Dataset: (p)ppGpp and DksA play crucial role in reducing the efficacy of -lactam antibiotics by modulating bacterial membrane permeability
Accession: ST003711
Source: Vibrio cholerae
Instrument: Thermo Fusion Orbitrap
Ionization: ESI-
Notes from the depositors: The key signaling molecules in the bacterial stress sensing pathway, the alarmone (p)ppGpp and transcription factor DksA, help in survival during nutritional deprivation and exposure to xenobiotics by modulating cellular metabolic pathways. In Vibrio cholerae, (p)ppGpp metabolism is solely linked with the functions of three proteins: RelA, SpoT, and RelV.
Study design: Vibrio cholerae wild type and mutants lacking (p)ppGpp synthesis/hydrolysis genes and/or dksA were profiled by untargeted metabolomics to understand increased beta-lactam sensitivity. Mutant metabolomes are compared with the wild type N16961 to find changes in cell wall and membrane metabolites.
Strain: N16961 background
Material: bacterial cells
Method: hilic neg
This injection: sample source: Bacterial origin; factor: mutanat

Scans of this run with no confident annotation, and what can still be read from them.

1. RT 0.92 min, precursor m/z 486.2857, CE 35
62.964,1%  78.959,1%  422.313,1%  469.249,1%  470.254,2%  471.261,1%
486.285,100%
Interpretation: Best ion formula, uncertain: C29H42O4P-. What was isolated is the M+1 isotope of that ion.

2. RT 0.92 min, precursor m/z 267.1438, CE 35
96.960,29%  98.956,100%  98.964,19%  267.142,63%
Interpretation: Reads as inorganic or metal-containing ion. Estimated probability 0.80.

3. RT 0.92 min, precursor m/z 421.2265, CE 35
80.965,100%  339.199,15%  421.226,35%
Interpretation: Tentatively Docusate, CCCCC(CC)COC(=O)CC(C(=O)OCC(CC)CCCC)S(=O)(=O)O (C20H38O7S, [M-H]-). Class: Fatty Acyls. Estimated probability 0.58.
Possible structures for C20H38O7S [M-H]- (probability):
Docusate, CCCCC(CC)COC(=O)CC(C(=O)OCC(CC)CCCC)S(=O)(=O)O, p=58%
1,4-dioctoxy-1,4-dioxobutane-2-sulfonic acid, CCCCCCCCOC(=O)CC(C(=O)OCCCCCCCC)S(=O)(=O)O, p=9%
2,3-bis(2-ethylhexyl)-2-sulfobutanedioic acid, CCCCC(CC)CC(C(=O)O)C(CC(CC)CCCC)(C(=O)O)S(=O)(=O)O, p=5%
1,4-di(octan-3-yloxy)-1,4-dioxobutane-2-sulfonic acid, CCCCCC(CC)OC(=O)CC(C(=O)OC(CC)CCCCC)S(=O)(=O)O, p=3%
something else, p=25%
Peak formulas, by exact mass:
421.226 = C20H37O7S- precursor
339.199 = C19H31O3S-
80.965 = HO3S-
